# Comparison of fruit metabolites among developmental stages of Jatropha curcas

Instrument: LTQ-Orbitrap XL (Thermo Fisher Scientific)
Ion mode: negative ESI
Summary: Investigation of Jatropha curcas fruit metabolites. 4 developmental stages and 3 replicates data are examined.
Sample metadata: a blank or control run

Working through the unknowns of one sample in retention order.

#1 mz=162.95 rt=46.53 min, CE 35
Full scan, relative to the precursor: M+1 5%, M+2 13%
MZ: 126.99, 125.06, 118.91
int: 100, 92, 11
Best ion formula, uncertain: C6H3Cl2O-. What was isolated is the M+2 isotope of that ion.

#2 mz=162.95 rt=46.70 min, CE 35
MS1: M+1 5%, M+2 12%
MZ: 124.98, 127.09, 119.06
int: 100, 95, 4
Best ion formula, uncertain: C6H3Cl2O-. What was isolated is the M+2 isotope of that ion.

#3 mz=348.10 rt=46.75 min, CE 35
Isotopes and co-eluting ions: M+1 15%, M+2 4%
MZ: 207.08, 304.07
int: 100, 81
Best ion formula, uncertain: C16H18N3O4S-. A better scan would help confirm this.

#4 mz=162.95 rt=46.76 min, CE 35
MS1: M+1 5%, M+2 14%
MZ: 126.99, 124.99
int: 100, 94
Best ion formula, uncertain: C6H3Cl2O-. What was isolated is the M+2 isotope of that ion.

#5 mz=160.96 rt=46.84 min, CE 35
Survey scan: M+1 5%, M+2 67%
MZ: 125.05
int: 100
Best ion formula, uncertain: C6H3Cl2O-. A better scan would help confirm this.

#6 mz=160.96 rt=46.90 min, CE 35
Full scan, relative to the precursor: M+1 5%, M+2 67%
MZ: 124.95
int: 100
Best ion formula, uncertain: C6H3Cl2O-. A better scan would help confirm this.

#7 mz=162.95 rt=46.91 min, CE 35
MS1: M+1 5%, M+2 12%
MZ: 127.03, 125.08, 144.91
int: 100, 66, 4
Best ion formula, uncertain: C6H3Cl2O-. What was isolated is the M+2 isotope of that ion.

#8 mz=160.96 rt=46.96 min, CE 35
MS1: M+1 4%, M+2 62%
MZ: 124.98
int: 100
Best ion formula, uncertain: C6H3Cl2O-. A better scan would help confirm this.

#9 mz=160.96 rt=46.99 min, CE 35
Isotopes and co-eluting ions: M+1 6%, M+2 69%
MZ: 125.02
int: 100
Best ion formula, uncertain: C6H3Cl2O-. A better scan would help confirm this.

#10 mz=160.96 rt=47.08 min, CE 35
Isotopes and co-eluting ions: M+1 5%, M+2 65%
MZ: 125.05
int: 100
Best ion formula, uncertain: C6H3Cl2O-. A better scan would help confirm this.

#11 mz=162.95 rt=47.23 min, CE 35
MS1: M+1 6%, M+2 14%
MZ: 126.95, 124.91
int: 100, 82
Best ion formula, uncertain: C6H3Cl2O-. What was isolated is the M+2 isotope of that ion.

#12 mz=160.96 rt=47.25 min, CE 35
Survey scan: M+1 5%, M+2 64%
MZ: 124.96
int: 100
Best ion formula, uncertain: C6H3Cl2O-. A better scan would help confirm this.

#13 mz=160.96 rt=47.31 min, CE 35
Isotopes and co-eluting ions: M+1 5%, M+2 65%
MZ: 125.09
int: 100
Best ion formula, uncertain: C6H3Cl2O-. A better scan would help confirm this.

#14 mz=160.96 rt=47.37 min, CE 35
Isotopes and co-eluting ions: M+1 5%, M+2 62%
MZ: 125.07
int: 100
Best ion formula, uncertain: C6H3Cl2O-. A better scan would help confirm this.

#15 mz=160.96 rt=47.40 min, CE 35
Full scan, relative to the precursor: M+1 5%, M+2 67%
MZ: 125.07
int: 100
Best ion formula, uncertain: C6H3Cl2O-. A better scan would help confirm this.

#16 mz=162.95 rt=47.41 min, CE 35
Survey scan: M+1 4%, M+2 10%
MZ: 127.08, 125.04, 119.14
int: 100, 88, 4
Best ion formula, uncertain: C6H3Cl2O-. What was isolated is the M+2 isotope of that ion.

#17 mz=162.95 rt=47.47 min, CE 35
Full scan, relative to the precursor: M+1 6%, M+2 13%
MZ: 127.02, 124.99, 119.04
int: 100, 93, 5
Best ion formula, uncertain: C6H3Cl2O-. What was isolated is the M+2 isotope of that ion.

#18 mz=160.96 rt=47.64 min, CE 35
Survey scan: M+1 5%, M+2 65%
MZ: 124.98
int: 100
Best ion formula, uncertain: C6H3Cl2O-. May be an in-source fragment.

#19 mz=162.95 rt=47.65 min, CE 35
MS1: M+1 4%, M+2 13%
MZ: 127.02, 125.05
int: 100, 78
Likely inorganic or metal-containing ion. A better scan would help confirm this.

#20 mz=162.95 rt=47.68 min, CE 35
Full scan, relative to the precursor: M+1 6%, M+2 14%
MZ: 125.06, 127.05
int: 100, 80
Likely inorganic or metal-containing ion. A better scan would help confirm this.

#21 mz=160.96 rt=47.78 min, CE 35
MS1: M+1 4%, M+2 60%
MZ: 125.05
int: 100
Best ion formula, uncertain: C6H3Cl2O-. May be an in-source fragment.

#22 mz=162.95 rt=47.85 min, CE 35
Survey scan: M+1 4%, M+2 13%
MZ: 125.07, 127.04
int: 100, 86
Likely inorganic or metal-containing ion. A better scan would help confirm this.
